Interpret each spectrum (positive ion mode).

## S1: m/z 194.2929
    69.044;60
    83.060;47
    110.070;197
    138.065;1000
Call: No confident formula. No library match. Retention 8.4 min.

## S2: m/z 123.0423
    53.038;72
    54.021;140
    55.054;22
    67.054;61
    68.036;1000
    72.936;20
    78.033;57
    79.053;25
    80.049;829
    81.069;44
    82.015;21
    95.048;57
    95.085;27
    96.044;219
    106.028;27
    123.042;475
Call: Small ions: 95.048 C6H7O+, 78.033 C5H4N+, 67.054 C5H7+, 53.038 C4H5+. No confident formula. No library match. Retention 8.4 min.

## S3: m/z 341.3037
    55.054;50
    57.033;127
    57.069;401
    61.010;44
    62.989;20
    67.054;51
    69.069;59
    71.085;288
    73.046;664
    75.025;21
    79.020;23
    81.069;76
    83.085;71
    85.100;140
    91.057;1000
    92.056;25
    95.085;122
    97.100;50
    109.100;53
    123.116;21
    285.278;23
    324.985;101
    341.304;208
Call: The ion is C21H41O3+. A better scan would help confirm this. Some main peaks are unassigned, so the spectrum may be mixed. Retention 8.4 min.

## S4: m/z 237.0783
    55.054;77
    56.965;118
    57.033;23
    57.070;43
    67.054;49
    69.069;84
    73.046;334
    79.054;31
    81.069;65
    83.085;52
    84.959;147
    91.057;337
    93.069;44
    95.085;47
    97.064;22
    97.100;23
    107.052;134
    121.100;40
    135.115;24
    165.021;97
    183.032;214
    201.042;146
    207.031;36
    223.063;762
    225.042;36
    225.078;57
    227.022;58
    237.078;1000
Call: Likely siloxane background ion. A better scan would help confirm this. Estimated probability 0.93. Retention 8.4 min.

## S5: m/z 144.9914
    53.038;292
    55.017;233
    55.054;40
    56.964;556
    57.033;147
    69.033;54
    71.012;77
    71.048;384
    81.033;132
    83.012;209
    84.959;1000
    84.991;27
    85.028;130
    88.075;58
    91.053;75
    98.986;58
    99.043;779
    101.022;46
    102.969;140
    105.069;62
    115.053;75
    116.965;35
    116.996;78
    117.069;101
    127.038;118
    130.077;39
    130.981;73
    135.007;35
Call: Small ions: 83.012 C4H3O2+, 71.012 C3H3O2+. No confident formula. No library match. Retention 8.4 min.

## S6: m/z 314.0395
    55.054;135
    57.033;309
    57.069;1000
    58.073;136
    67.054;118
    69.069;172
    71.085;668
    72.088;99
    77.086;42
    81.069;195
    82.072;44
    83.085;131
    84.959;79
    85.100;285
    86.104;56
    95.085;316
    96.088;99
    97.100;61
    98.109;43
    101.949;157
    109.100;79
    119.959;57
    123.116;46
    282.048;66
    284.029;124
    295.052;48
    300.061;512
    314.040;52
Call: Mass differences fit CH2O to 284.029. Small ions: 109.100 C8H13+, 97.100 C7H13+, 95.085 C7H11+, 85.100 C6H13+, 83.085 C6H11+, 81.069 C6H9+, 71.085 C5H11+, 69.069 C5H9+, 67.054 C5H7+, 57.069 C4H9+, 57.033 C3H5O+, 55.054 C4H7+. No confident formula. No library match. Retention 8.4 min.

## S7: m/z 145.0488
    53.038;311 "C4H5+ (C2H4O4 lost)"
    55.017;240 "C3H3O+ (C3H6O3 lost)"
    55.054;43 "C4H7+ (C2H2O4 lost)"
    56.964;591
    57.033;183 "C3H5O+ (C3H4O3 lost)"
    69.033;63 "C4H5O+ (C2H4O3 lost)"
    70.980;41
    71.012;61 "C3H3O2+ (C3H6O2 lost)"
    71.048;485 "C4H7O+ (C2H2O3 lost)"
    81.033;131 "C5H5O+ (CH2O2 + H2O lost)"
    83.012;212 "C4H3O2+ (C2H6O2 lost)"
    84.959;1000
    85.028;145 "C4H5O2+ (C2H4O2 lost)"
    88.075;51
    91.053;79
    99.043;853 "C5H7O2+ (CH2O2 lost)"
    101.022;58 "C4H5O3+ (C2H4O lost)"
    102.969;185
    105.069;73
    115.053;84
    116.965;33
    117.069;95
    120.980;85
    127.038;129 "C6H7O3+ (H2O lost)"
    130.077;61
    130.981;83
    135.007;90
    145.049;69 "precursor"
Call: The ion is C6H9O4+. Possibly formed in the source. Estimated probability 0.99. Retention 8.4 min.

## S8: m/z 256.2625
    55.054;37 "C4H7+"
    56.964;34
    57.069;208 "C4H9+ (C12H25NO lost)"
    69.070;36 "C5H9+ (C11H25NO lost)"
    71.049;25 "C4H7O+ (C12H27N lost)"
    71.085;67 "C5H11+ (C11H23NO lost)"
    74.059;59 "C3H8NO+ (C13H26 lost)"
    83.085;33 "C6H11+ (C10H23NO lost)"
    84.959;115
    88.075;219 "C4H10NO+ (C12H24 lost)"
    102.090;142 "C5H12NO+ (C11H22 lost)"
    102.969;27
    116.106;47 "C6H14NO+ (C10H20 lost)"
    130.910;22
    145.015;23
    201.005;39
    204.947;20
    219.016;71
    229.000;39
    243.015;23
    247.013;23
    256.262;1000 "precursor"
Call: Likely Palmitamide, CCCCCCCCCCCCCCCC(N)=O or a close isomer (C16H33NO, [M+H]+). Class: Fatty Acyls. Estimated probability 0.76. Retention 8.4 min.
Chance of each structure for C16H33NO [M+H]+: Palmitamide, CCCCCCCCCCCCCCCC(N)=O, p=0.44 | something else, p=0.56

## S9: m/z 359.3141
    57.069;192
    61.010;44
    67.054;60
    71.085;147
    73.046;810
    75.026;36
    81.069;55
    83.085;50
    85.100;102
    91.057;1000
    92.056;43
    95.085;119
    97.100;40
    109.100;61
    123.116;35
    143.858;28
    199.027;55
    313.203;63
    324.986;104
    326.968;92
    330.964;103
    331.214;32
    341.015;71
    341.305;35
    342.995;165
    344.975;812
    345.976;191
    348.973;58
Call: The ion is C21H43O4+. Some main peaks are unassigned, so the spectrum may be mixed. Retention 8.4 min.

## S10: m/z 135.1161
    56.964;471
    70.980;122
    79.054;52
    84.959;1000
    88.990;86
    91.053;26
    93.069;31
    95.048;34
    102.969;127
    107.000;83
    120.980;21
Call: Best ion formula, uncertain: C10H15+. Another ion of the same compound would help confirm this. Some main peaks are unassigned, so the spectrum may be mixed. Retention 8.4 min.

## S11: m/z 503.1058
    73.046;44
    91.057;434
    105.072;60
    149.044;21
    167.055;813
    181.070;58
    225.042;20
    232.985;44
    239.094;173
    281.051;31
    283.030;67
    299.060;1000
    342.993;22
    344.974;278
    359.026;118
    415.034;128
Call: Likely siloxane background ion. Estimated probability 0.95. Retention 8.5 min.

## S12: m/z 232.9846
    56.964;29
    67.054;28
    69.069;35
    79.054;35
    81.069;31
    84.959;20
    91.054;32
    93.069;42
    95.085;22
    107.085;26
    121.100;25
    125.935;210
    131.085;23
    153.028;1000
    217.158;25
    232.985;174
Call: Mass differences fit SO3 to 153.028. Small ions: 153.028 C6H5N2O3+. No confident formula. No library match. Retention 8.5 min.

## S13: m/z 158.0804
    55.054;199 "C4H7+ (C3H5NO3 lost)"
    56.049;308 "C3H6N+ (C4H6O3 lost)"
    57.069;87 "C4H9+ (C3H3NO3 lost)"
    58.065;125 "C3H8N+ (C4H4O3 lost)"
    68.049;181 "C4H6N+ (C3H6O3 lost)"
    69.033;89 "C4H5O+ (C3H7NO2 lost)"
    69.069;99 "C5H9+ (C2H3NO3 lost)"
    70.065;324 "C4H8N+ (C3H4O3 lost)"
    71.048;139 "C4H7O+ (C3H5NO2 lost)"
    81.033;117 "C5H5O+ (C2H7NO2 lost)"
    84.044;297 "C4H6NO+ (C3H6O2 lost)"
    84.080;115 "C5H10N+ (C2H2O3 lost)"
    84.959;195
    86.059;161 "C4H8NO+ (C3H4O2 lost)"
    94.064;87 "C6H8N+ (CH2O2 + H2O lost)"
    98.059;509 "C5H8NO+ (C2H4O2 lost)"
    100.075;107 "C5H10NO+ (C2H2O2 lost)"
    102.054;130 "C4H8NO2+ (C3H4O lost)"
    103.053;95
    110.059;87 "C6H8NO+ (CH4O2 lost)"
    112.075;345 "C6H10NO+ (CH2O2 lost)"
    112.111;136
    128.070;100 "C6H10NO2+ (CH2O lost)"
    130.064;650
    140.070;106 "C7H10NO2+ (H2O lost)"
    143.072;236
    144.011;74
    158.080;1000 "precursor"
Call: The ion is C7H12NO3+. Estimated probability 0.96. Retention 8.5 min.

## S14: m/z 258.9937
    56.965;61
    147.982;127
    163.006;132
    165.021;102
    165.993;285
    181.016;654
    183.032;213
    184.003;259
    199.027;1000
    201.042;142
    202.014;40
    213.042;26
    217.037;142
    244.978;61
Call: Likely metal adduct ion. Estimated probability 0.86. Retention 8.5 min.

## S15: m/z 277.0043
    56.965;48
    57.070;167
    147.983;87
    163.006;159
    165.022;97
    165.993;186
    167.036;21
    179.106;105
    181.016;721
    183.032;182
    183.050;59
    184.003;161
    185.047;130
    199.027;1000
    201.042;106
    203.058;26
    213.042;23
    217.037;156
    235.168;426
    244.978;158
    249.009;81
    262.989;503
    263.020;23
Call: Mass differences fit CH4O to 244.978. Small ions: 57.070 C4H9+. Tentative formulas, best first: C7H9N4O4S2+ (score 0.16, explains 84%). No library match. Retention 8.5 min.

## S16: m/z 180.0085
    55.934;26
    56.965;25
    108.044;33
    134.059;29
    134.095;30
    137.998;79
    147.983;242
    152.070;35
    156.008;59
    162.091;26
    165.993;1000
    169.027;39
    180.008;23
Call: Likely calcium adduct ion: CaC7H8O3+. Estimated probability 0.80. Retention 8.5 min.

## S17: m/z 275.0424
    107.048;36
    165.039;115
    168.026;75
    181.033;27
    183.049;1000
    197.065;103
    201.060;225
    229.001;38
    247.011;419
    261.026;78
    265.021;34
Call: Mass differences fit C2H4 to 247.011. Tentative formulas, best first: C7H15O9S+ (score 0.15, explains 71%); C7H17O7P2+ (score 0.10, explains 64%). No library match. Retention 8.5 min.

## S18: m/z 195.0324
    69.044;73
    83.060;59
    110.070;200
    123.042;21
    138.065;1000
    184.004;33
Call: Small ions: 83.060 C4H7N2+, 69.044 C3H5N2+. No confident formula. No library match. Retention 8.5 min.

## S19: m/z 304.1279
    83.060;23
    84.044;75 "C4H6NO+"
    101.070;27
    129.065;74 "C5H9N2O2+ (C10H9NO2 lost)"
    130.049;163 "C5H8NO3+ (*C(CCC(N)=O)C(=O)O)"
    130.064;1000 "C9H8N+ indolylmethyl (quinolinium)"
    147.075;102 "C5H11N2O3+ (*NC(CCC(N)=O)C(=O)O)"
    158.059;70 "C10H8NO+ (*C(=O)Cc1c[nH]c2ccccc12)"
    175.085;33
    213.102;26
    241.095;23
Call: [M+H]+ of C15H17N3O4, probably indol-3-ylacetylglutamine, NC(=O)CCC(NC(=O)Cc1c[nH]c2ccccc12)C(=O)O. Class: Carboxylic acids and derivatives. Estimated probability 0.72. Retention 8.5 min.
Chance of each structure for C15H17N3O4 [M+H]+: indol-3-ylacetylglutamine, NC(=O)CCC(NC(=O)Cc1c[nH]c2ccccc12)C(=O)O, p=0.72 | something else, p=0.28

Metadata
Organism or sample type: Homo sapiens
Instrument: Orbitrap Fusion Lumos
Preparation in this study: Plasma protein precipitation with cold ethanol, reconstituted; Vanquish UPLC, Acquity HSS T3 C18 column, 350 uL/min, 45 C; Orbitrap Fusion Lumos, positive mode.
Material: plasma (NIST RM 8231 suite)
Extract: cold ethanol protein precipitation
Group: suite 2 material A
Method: C18 HSS T3, positive mode
Data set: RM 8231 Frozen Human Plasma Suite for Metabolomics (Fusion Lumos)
